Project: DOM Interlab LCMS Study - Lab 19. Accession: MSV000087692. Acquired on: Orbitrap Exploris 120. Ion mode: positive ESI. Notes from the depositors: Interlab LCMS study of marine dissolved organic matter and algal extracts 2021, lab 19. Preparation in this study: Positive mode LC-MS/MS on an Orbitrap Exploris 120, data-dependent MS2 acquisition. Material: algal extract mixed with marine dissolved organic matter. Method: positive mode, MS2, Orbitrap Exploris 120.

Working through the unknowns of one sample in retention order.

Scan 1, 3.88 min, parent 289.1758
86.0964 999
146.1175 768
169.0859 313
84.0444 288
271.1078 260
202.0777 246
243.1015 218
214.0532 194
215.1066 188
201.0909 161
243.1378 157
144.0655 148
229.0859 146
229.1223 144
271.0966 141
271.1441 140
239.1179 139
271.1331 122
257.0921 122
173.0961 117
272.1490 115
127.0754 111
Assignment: Likely formula C13H24N2O5 ([M+H]+, ion C13H25N2O5+). (p = 0.89).
Annotated peaks: 84.0444: C4H6NO+ | 86.0964: C5H12N+ | 127.0754: C7H11O2+ | 144.0655: C6H10NO3+ | 146.1175: C7H16NO2+ | 169.0859: C9H13O3+ | 173.0961: C12H13O+ | 272.1490: C13H22NO5+ loss of NH3

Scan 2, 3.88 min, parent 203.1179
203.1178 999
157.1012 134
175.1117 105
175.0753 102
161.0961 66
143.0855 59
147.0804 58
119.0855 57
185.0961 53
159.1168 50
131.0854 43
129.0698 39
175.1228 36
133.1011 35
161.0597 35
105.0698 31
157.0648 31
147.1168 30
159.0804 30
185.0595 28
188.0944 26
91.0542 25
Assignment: Composition C12H15N2O+; not identified further. (p = 0.97).
Annotated peaks: 91.0542: C7H7+ | 105.0698: C8H9+ loss of C4H6N2O | 119.0855: C9H11+ loss of C3H4N2O | 129.0698: C10H9+ loss of C2H6N2O | 131.0854: C10H11+ loss of C2H4N2O | 133.1011: C10H13+ loss of C2H2N2O | 143.0855: C11H11+ loss of CH4N2O | 147.0804: C10H11O+ loss of C2H4N2 | 147.1168: C11H15+ loss of CN2O | 157.0648: C11H9O+ loss of CH6N2 | 159.0804: C11H11O+ loss of CH4N2 | 161.0961: C11H13O+ loss of CH2N2 | 175.1228: C11H15N2+ loss of CO | 188.0944: C11H12N2O+• | 203.1178: C12H15N2O+ precursor

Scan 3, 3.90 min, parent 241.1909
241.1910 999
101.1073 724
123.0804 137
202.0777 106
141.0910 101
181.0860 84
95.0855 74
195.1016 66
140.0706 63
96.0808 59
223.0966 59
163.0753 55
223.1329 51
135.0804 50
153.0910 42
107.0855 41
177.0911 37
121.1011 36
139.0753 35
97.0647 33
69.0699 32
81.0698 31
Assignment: Likely formula C13H24N2O2 ([M+H]+, ion C13H25N2O2+). (p = 0.85).
Annotated peaks: 69.0699: C5H9+ | 81.0698: C6H9+ | 95.0855: C7H11+ | 96.0808: C6H10N+ | 97.0647: C6H9O+ | 101.1073: C5H13N2+ | 107.0855: C8H11+ | 139.0753: C8H11O2+ | 140.0706: C7H10NO2+ | 141.0910: C8H13O2+ | 153.0910: C9H13O2+ loss of C4H12N2 | 241.1910: C13H25N2O2+ precursor

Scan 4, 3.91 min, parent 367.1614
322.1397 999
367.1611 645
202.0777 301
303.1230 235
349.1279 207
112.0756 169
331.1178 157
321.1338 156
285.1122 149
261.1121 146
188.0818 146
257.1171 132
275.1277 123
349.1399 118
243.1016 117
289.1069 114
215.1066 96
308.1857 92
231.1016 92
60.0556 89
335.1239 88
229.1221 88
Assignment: Precursor loses CH3NO to 322.1397. Small ions: 112.0756 C6H10NO+.

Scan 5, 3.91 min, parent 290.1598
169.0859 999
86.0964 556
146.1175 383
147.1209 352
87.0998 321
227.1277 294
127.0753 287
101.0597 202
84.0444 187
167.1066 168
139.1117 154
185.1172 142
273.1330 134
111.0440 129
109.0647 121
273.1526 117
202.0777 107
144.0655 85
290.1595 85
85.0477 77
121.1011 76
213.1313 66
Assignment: Tentative composition C13H24NO6+. (p = 0.75).
Annotated peaks: 84.0444: C4H6NO+ | 86.0964: C5H12N+ | 101.0597: C5H9O2+ | 109.0647: C7H9O+ | 111.0440: C6H7O2+ | 127.0753: C7H11O2+ | 139.1117: C9H15O+ | 144.0655: C6H10NO3+ | 146.1175: C7H16NO2+ | 167.1066: C10H15O2+ | 169.0859: C9H13O3+ | 185.1172: C10H17O3+ | 227.1277: C12H19O4+ loss of CH5NO2 | 273.1330: C13H21O6+ loss of NH3 | 290.1595: C13H24NO6+ precursor

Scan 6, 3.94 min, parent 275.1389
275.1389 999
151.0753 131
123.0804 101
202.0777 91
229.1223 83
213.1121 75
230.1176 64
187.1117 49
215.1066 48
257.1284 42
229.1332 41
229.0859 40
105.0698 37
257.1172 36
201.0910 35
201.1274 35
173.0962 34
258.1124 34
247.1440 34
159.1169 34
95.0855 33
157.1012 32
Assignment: Tentative composition C15H19N2O3+. This ion alone may not settle the call. (p = 0.52).
Annotated peaks: 95.0855: C7H11+ | 105.0698: C8H9+ | 151.0753: C9H11O2+ | 157.1012: C12H13+ | 159.1169: C12H15+ | 173.0962: C12H13O+ | 187.1117: C13H15O+ loss of C2H4N2O2 | 201.0910: C13H13O2+ loss of C2H6N2O | 201.1274: C14H17O+ loss of CH2N2O2 | 215.1066: C14H15O2+ loss of CH4N2O | 229.0859: C14H13O3+ loss of CH6N2 | 229.1332: C14H17N2O+ loss of CH2O2 | 230.1176: C14H16NO2+ loss of CH3NO | 247.1440: C14H19N2O2+ loss of CO | 257.1284: C15H17N2O2+ loss of H2O | 258.1124: C15H16NO3+ loss of NH3 | 275.1389: C15H19N2O3+ precursor

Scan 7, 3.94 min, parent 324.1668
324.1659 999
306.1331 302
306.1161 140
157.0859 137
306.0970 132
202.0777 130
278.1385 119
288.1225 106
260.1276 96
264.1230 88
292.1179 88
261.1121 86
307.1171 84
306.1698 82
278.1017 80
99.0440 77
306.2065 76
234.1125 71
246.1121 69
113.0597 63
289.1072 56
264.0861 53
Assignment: Reads as calcium adduct ion (CaC16H30NOS+). (p = 0.63)

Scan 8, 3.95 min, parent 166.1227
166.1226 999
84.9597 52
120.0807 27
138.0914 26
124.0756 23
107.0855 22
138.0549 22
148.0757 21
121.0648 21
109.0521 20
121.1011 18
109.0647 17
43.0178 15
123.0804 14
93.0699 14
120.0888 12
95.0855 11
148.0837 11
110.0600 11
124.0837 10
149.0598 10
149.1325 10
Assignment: Tentative composition C10H16NO+. (p = 0.84).
Annotated peaks: 43.0178: C2H3O+ | 93.0699: C7H9+ loss of C3H7NO | 95.0855: C7H11+ loss of C3H5NO | 107.0855: C8H11+ loss of C2H5NO | 109.0521: C6H7NO+• | 109.0647: C7H9O+ loss of C3H7N | 110.0600: C6H8NO+ loss of C4H8 | 120.0807: C8H10N+ loss of C2H6O | 121.0648: C8H9O+ loss of C2H7N | 124.0756: C7H10NO+ loss of C3H6 | 138.0914: C8H12NO+ loss of C2H4 | 166.1226: C10H16NO+ precursor

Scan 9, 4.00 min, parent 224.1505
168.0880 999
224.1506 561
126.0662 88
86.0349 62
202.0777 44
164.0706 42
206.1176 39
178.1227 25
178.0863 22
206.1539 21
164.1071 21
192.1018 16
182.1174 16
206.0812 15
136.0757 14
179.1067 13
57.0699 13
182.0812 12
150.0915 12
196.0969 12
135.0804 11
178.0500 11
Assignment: Likely formula C10H17N5O ([M+H]+, ion C10H18N5O+). (p = 0.70).
Annotated peaks: 126.0662: C5H8N3O+ loss of C5H10N2 | 168.0880: C6H10N5O+ loss of C4H8 | 224.1506: C10H18N5O+ precursor
Ranked candidates for C10H17N5O [M+H]+: CC(C)(C)Nc1nc(NC2CC2)nc(=O)[nH]1: 0.27 | C=CCOc1nc(N)nc(NC(C)(C)C)n1 (in silico): 0.04 | something else: 0.69

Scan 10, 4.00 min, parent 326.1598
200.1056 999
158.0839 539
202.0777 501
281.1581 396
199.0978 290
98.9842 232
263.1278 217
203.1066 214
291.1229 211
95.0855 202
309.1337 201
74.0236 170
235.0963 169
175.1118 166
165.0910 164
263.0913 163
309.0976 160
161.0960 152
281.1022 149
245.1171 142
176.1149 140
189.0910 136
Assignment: Likely formula C16H23NO6 ([M+H]+, ion C16H24NO6+). A better scan would help confirm this. (p = 0.82).
Annotated peaks: 74.0236: C2H4NO2+ | 95.0855: C7H11+ | 161.0960: C11H13O+ | 165.0910: C10H13O2+ | 175.1118: C12H15O+ | 189.0910: C12H13O2+ | 203.1066: C13H15O2+ | 235.0963: C13H15O4+ loss of C3H9NO2 | 245.1171: C15H17O3+ loss of CH7NO3 | 263.0913: C14H15O5+ loss of C2H9NO | 263.1278: C15H19O4+ loss of CH5NO2 | 281.1022: C14H17O6+ loss of C2H7N | 291.1229: C16H19O5+ loss of H2O + NH3 | 309.1337: C16H21O6+ loss of NH3

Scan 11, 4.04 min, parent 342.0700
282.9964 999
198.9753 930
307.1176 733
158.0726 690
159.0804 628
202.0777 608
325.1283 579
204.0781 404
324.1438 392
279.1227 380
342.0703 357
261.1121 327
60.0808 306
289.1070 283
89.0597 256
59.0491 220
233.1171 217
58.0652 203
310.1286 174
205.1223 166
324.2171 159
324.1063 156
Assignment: Tentative composition C15H21BrNO3+. (p = 0.75).
Annotated peaks: 58.0652: C3H8N+ | 59.0491: C3H7O+ | 60.0808: C3H10N+ | 158.0726: C11H10O+• | 159.0804: C11H11O+ | 198.9753: C8H8BrO+ | 204.0781: C12H12O3+• | 205.1223: C13H17O2+ | 233.1171: C14H17O3+ | 282.9964: C12H12BrO3+ loss of C3H9N | 342.0703: C15H21BrNO3+ precursor

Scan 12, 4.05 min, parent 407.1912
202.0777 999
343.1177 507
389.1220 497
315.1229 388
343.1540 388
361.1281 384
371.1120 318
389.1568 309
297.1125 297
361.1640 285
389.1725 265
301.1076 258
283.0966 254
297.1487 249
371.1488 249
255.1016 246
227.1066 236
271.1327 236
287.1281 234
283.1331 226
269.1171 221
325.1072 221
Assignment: Unassigned.

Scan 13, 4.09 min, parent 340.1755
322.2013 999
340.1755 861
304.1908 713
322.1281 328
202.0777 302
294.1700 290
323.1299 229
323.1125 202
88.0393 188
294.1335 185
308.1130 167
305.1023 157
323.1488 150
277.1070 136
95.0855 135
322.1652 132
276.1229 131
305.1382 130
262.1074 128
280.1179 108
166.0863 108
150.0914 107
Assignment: Composition C17H26NO6+; not identified further. A better scan would help confirm this.

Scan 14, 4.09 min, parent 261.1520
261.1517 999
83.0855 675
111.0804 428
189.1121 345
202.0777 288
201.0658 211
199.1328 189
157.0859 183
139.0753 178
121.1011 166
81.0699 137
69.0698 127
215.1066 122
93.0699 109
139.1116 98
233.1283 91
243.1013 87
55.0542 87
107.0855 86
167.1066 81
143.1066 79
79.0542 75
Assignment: Small ions: 157.0859 C8H13O3+, 143.1066 C8H15O2+, 139.1116 C9H15O+, 111.0804 C7H11O+, 83.0855 C6H11+, 81.0699 C6H9+, 69.0698 C5H9+, 55.0542 C4H7+.

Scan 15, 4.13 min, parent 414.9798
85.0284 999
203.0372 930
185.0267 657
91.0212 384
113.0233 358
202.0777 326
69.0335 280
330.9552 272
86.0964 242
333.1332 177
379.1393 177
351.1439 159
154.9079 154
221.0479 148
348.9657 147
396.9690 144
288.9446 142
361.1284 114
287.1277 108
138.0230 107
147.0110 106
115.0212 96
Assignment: Precursor loses H2O to 396.9690. Small ions: 113.0233 C5H5O3+, 86.0964 C5H12N+, 85.0284 C4H5O2+, 69.0335 C4H5O+.

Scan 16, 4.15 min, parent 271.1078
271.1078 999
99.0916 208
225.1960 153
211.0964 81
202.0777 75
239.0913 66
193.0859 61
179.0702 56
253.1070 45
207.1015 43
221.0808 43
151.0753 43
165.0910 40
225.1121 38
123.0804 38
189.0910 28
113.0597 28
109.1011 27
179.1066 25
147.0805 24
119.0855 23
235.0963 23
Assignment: Small ions: 165.0910 C10H13O2+, 151.0753 C9H11O2+, 119.0855 C9H11+, 113.0597 C6H9O2+, 109.1011 C8H13+, 99.0916 C5H11N2+.

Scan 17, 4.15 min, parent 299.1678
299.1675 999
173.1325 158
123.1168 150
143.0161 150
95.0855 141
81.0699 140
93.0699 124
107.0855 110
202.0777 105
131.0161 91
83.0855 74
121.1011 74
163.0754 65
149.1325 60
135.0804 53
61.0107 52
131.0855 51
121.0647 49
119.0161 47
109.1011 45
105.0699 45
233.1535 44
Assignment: Ranked ion formulas (unconfirmed): C16H27O3S+ 0.73. Assuming C16H27O3S+: main product ions: 233.1535 C15H21O2+, 173.1325 C13H17+, 163.0754 C10H11O2+, 149.1325 C11H17+, 143.0161 C6H7O2S+, 135.0804 C9H11O+, 131.0855 C10H11+, 131.0161 C5H7O2S+, 123.1168 C9H15+, 121.0647 C8H9O+, 119.0161 C4H7O2S+, 109.1011 C8H13+, 107.0855 C8H11+, 105.0699 C8H9+, 95.0855 C7H11+, 93.0699 C7H9+, 83.0855 C6H11+, 81.0699 C6H9+, 61.0107 C2H5S+.

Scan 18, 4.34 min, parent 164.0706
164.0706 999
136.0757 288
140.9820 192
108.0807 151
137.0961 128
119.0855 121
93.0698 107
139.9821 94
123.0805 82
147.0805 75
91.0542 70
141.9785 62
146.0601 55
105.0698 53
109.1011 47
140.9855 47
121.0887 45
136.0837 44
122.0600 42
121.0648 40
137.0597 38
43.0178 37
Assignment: Composition C9H10NO2+; not identified further. A better scan would help confirm this.

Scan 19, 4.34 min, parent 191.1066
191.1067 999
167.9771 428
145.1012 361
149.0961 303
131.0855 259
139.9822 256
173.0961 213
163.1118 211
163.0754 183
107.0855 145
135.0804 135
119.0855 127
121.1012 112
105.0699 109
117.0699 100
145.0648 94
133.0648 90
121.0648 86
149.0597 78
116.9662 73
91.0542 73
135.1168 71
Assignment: Composition C12H15O2+; not identified further. (p = 1.00).
Annotated peaks: 91.0542: C7H7+ | 105.0699: C8H9+ loss of C4H6O2 | 107.0855: C8H11+ loss of C4H4O2 | 117.0699: C9H9+ loss of C3H6O2 | 119.0855: C9H11+ loss of C3H4O2 | 121.0648: C8H9O+ loss of C4H6O | 131.0855: C10H11+ loss of C2H4O2 | 133.0648: C9H9O+ loss of C3H6O | 135.0804: C9H11O+ loss of C3H4O | 135.1168: C10H15+ loss of C2O2 | 145.0648: C10H9O+ loss of C2H6O | 145.1012: C11H13+ loss of CH2O2 | 149.0597: C9H9O2+ loss of C3H6 | 149.0961: C10H13O+ loss of C2H2O | 163.0754: C10H11O2+ loss of C2H4 | 163.1118: C11H15O+ loss of CO | 173.0961: C12H13O+ loss of H2O | 191.1067: C12H15O2+ precursor

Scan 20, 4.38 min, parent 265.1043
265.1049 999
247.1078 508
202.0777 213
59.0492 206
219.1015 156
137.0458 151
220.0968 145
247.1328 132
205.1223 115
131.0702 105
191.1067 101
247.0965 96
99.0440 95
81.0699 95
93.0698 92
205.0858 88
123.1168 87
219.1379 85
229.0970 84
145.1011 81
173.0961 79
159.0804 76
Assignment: Tentative composition C12H18NaO5+. This ion alone may not settle the call.

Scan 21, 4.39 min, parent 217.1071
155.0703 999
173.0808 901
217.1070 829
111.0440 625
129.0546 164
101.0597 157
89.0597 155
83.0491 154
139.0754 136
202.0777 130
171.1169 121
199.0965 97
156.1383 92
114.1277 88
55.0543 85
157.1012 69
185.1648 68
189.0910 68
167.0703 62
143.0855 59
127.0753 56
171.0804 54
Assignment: Tentatively Lactone G (AA-DEG), O=C1CCCCC(=O)OCCOCCO1 (C10H16O5, [M+H]+). (p = 0.59).
Annotated peaks: 55.0543: C4H7+ | 83.0491: C5H7O+ | 89.0597: C4H9O2+ | 101.0597: C5H9O2+ | 111.0440: C6H7O2+ | 127.0753: C7H11O2+ loss of C3H6O3 | 129.0546: C6H9O3+ loss of C4H8O2 | 139.0754: C8H11O2+ loss of C2H6O3 | 155.0703: C8H11O3+ loss of C2H6O2 | 167.0703: C9H11O3+ loss of CH6O2 | 173.0808: C8H13O4+ loss of C2H4O | 199.0965: C10H15O4+ loss of H2O | 217.1070: C10H17O5+ precursor
Ranked candidates for C10H16O5 [M+H]+: Lactone G (AA-DEG), O=C1CCCCC(=O)OCCOCCO1: 0.59 | something else: 0.41

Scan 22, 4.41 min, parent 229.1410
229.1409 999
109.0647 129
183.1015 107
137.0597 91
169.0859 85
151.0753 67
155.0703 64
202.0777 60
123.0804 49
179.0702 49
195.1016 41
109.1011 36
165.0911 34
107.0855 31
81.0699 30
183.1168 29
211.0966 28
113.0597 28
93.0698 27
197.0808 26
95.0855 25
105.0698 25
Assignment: Tentative composition C10H22NaO4+. This ion alone may not settle the call.
